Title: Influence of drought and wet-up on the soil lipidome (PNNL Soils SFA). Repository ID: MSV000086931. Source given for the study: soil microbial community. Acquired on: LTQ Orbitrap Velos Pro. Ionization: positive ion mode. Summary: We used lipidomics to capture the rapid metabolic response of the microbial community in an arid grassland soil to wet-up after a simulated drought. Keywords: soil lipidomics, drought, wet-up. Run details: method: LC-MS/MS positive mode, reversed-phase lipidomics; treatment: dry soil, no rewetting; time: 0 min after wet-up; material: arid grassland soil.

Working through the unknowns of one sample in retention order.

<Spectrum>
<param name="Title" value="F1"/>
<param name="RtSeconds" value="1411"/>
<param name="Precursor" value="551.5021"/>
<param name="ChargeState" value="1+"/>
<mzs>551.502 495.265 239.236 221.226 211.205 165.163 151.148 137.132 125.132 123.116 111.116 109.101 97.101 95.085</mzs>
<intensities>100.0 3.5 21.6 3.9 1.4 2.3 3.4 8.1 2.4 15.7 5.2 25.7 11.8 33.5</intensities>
<ion>"C35H67O4+ precursor" "" "C16H31O+" "C16H29+" "C14H27O+" "C12H21+" "C11H19+" "C10H17+" "C9H17+" "C9H15+" "C8H15+" "C8H13+" "C7H13+" "C7H11+"</ion>
</Spectrum>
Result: Composition C35H67O4+; not identified further. Likely class: Glycerolipids. (p = 1.00)

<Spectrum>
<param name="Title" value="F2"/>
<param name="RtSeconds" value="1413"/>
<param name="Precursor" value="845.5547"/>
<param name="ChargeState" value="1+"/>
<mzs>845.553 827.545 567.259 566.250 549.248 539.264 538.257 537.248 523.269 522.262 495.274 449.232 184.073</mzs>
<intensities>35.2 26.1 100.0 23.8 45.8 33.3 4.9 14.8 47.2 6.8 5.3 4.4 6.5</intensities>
<ion>"C53H73N4O5+ precursor" "C53H71N4O4+ (loss of H2O)" "C33H35N4O5+" "C33H34N4O5+•" "C33H33N4O4+" "C32H35N4O4+" "C34H36NO5+" "C32H33N4O4+" "C32H35N4O3+" "C34H36NO4+" "C31H35N4O2+" "" ""</ion>
</Spectrum>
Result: C53H73N4O5+; most likely C53H72N4O5 as [M+H]+. No structure assigned. Likely class: Tetrapyrroles and derivatives. (p = 0.73)

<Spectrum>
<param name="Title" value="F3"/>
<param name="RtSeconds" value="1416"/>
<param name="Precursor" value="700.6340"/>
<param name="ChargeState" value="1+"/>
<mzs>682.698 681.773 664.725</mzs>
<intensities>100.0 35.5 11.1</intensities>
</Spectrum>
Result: Ion formula probably C42H84NO6+. The selected precursor is its M+2 isotope peak.

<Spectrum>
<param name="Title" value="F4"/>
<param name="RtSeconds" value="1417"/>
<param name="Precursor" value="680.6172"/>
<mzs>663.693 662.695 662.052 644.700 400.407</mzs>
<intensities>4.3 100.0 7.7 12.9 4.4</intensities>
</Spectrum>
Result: Reads as inorganic or metal-containing ion. (p = 0.80)

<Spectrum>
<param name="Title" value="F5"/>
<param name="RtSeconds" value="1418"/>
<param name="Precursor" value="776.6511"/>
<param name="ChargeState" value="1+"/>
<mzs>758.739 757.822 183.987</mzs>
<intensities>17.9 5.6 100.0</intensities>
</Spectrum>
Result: Ion formula probably C44H91NO7P+.

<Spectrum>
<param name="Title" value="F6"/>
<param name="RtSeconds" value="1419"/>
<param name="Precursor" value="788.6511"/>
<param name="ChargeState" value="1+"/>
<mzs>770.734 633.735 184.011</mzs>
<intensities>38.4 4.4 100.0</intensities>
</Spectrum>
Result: Ion formula probably C45H91NO7P+. This scan alone may not settle the call. Much of the strong signal is not assigned to this ion.

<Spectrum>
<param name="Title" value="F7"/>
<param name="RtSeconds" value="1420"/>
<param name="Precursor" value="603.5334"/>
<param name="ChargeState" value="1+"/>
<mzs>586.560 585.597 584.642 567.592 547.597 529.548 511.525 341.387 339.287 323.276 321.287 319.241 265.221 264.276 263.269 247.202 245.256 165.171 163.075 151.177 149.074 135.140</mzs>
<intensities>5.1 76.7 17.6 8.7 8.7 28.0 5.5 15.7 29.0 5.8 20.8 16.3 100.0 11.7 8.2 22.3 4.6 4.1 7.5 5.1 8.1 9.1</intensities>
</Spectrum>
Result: Ion formula probably C39H71O4+.

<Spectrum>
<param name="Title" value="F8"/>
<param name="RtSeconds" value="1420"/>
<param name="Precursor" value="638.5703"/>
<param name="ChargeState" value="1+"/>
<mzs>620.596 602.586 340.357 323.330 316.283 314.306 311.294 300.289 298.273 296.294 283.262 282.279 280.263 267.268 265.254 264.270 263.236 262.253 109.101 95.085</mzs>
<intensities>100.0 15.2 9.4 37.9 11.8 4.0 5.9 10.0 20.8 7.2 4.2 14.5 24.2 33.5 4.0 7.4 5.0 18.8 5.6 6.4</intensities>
<ion>"" "" "C22H46NO+" "C22H43O+" "C18H38NO3+" "C19H40NO2+" "C20H39O2+" "C18H38NO2+" "C18H36NO2+" "C19H38NO+" "C18H35O2+" "C18H36NO+" "C18H34NO+" "C18H35O+" "" "" "C18H31O+" "C18H32N+" "C8H13+" "C7H11+"</ion>
</Spectrum>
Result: Ion formula probably C39H76NO5+. (p = 0.80)

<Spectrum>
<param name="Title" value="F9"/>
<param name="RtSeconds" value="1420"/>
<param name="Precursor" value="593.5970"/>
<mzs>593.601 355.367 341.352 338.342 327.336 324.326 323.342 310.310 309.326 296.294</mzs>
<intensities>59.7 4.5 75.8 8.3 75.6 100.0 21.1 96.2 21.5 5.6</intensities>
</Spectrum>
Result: Tentative formulas, best first: C38H77N2O2+ (97% of fragment height). The first would be C38H76N2O2 as [M+H]+. Assuming C38H77N2O2+: main product ions: 355.367 C22H47N2O+, 341.352 C21H45N2O+, 338.342 C22H44NO+, 327.336 C20H43N2O+, 324.326 C21H42NO+, 323.342 C21H43N2+, 310.310 C20H40NO+, 309.326 C20H41N2+, 296.294 C19H38NO+. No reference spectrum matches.

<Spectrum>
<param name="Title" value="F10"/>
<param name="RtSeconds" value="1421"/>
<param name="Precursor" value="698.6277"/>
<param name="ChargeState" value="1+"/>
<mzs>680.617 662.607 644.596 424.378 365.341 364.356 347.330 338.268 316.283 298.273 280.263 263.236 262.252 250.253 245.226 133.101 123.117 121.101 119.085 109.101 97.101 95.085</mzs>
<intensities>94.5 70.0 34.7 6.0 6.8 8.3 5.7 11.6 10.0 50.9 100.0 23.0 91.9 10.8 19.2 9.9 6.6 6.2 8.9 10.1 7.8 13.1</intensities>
<ion>"C42H82NO5+ (loss of H2O)" "C42H80NO4+ (loss of 2 H2O)" "C42H78NO3+ (loss of 3 H2O)" "C26H50NO3+" "C24H45O2+" "C24H46NO+" "C24H43O+" "C20H36NO3+" "C18H38NO3+" "C18H36NO2+" "C18H34NO+" "C18H31O+" "C18H32N+" "C17H32N+" "C18H29+" "C10H13+" "C9H15+" "C9H13+" "C9H11+" "C8H13+" "C7H13+" "C7H11+"</ion>
</Spectrum>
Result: C42H84NO6+; most likely C42H83NO6 as [M+H]+. No structure assigned. Likely class: Sphingolipids. (p = 0.99)

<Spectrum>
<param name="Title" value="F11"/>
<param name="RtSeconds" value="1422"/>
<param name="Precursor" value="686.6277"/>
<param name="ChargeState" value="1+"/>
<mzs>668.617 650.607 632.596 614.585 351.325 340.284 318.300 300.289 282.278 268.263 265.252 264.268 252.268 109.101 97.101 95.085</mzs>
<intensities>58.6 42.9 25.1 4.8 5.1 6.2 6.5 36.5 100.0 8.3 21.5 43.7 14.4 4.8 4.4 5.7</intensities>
<ion>"C41H82NO5+ (loss of H2O)" "C41H80NO4+ (loss of 2 H2O)" "C41H78NO3+ (loss of 3 H2O)" "C41H76NO2+ (loss of H8O4)" "C23H43O2+" "C20H38NO3+" "C18H40NO3+" "C18H38NO2+" "C18H36NO+" "C17H34NO+" "C18H33O+" "C18H34N+" "C17H34N+" "C8H13+" "C7H13+" "C7H11+"</ion>
</Spectrum>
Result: Tentatively the lipid Cer 41:0;O5 (C41H83NO6, [M+H]+). (p = 0.78)

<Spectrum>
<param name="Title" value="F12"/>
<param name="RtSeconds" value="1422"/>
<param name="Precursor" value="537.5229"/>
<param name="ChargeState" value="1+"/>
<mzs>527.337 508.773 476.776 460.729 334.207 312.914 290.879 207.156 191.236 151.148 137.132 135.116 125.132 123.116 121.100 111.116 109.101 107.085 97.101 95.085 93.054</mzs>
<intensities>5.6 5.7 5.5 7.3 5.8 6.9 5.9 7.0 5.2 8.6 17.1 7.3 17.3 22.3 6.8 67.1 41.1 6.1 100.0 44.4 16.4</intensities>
<ion>"" "" "" "" "" "" "" "" "" "C11H19+" "C10H17+" "C10H15+" "C9H17+" "C9H15+" "C9H13+" "C8H15+" "C8H13+" "C8H11+" "C7H13+" "C7H11+" "C3H9O3+"</ion>
</Spectrum>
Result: C35H69O3+; most likely C35H68O3 as [M+H]+. No structure assigned. (p = 0.81)

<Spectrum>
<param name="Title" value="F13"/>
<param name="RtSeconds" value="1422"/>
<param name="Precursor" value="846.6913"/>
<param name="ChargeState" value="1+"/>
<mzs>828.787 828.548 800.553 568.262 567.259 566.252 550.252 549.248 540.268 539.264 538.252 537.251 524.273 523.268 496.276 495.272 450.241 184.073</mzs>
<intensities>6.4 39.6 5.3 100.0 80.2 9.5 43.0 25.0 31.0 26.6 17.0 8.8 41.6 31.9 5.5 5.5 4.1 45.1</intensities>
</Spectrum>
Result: Ion formula probably C48H97NO8P+. Much of the strong signal is not assigned to this ion.

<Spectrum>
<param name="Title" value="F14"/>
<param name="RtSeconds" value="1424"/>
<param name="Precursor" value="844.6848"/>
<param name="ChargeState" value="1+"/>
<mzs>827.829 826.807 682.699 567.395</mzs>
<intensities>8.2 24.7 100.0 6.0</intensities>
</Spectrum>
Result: Ion formula probably C48H94NO10+. This scan alone may not settle the call.

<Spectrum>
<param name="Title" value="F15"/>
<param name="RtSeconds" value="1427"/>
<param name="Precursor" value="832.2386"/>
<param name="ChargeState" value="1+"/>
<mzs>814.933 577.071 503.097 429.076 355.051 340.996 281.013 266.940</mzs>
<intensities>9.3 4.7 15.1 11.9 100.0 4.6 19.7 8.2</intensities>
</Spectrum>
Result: Reads as siloxane background ion. This scan alone may not settle the call. (p = 0.93)

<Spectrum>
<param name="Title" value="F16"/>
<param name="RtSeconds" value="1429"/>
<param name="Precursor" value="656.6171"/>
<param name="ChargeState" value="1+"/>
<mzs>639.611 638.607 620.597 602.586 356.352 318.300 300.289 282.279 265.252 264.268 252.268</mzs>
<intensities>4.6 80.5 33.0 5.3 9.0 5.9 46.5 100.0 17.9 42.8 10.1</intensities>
<ion>"" "C40H80NO4+ (loss of H2O)" "C40H78NO3+ (loss of 2 H2O)" "C40H76NO2+ (loss of 3 H2O)" "C22H46NO2+" "C18H40NO3+" "C18H38NO2+" "C18H36NO+" "C18H33O+" "C18H34N+" "C17H34N+"</ion>
</Spectrum>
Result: Tentatively the lipid Cer 40:0;O4 (C40H81NO5, [M+H]+). (p = 0.55)

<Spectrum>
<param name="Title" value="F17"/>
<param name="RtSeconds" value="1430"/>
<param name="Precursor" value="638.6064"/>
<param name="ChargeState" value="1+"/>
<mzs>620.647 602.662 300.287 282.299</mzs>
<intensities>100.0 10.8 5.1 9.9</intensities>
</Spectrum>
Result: Ion formula probably C40H80NO4+. Much of the strong signal is not assigned to this ion.

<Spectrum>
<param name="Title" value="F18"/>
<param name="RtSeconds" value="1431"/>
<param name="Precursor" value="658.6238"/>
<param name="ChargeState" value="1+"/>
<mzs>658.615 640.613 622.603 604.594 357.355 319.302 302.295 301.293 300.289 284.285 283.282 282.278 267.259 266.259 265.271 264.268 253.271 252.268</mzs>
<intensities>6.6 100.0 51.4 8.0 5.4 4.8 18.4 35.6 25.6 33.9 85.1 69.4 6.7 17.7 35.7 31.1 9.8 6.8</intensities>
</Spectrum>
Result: Ion formula probably C40H82NO5+. The selected precursor is its M+2 isotope peak.

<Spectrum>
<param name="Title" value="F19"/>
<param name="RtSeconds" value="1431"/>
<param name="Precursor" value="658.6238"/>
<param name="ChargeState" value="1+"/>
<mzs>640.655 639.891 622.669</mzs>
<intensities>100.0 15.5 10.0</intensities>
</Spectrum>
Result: Composition C40H82NO5+; not identified further. The selected precursor is its M+2 isotope peak.

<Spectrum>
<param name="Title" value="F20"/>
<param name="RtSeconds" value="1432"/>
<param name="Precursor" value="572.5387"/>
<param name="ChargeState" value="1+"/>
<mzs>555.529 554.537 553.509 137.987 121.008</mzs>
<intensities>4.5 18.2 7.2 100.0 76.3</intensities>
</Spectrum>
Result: Composition C38H70NO2+; not identified further. This scan alone may not settle the call. Much of the strong signal is not assigned to this ion.

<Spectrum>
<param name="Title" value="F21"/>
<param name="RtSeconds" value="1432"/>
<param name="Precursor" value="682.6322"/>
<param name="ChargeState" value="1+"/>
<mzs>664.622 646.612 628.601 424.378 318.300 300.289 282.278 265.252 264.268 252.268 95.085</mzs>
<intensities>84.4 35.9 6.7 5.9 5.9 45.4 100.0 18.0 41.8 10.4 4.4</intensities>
<ion>"C42H82NO4+ (loss of H2O)" "C42H80NO3+ (loss of 2 H2O)" "C42H78NO2+ (loss of 3 H2O)" "C26H50NO3+" "C18H40NO3+" "C18H38NO2+" "C18H36NO+" "C18H33O+" "C18H34N+" "C17H34N+" "C7H11+"</ion>
</Spectrum>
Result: Tentatively the lipid Cer 42:1;O4 (C42H83NO5, [M+H]+). (p = 0.55)

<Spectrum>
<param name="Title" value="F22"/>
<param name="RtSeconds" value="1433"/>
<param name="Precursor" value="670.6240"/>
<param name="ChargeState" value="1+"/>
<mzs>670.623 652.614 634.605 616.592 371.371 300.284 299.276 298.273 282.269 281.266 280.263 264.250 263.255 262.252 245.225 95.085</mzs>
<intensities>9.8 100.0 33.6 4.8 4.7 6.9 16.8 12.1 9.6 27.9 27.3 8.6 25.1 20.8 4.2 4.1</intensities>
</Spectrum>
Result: Composition C41H82NO5+; not identified further. The selected precursor is its M+2 isotope peak.
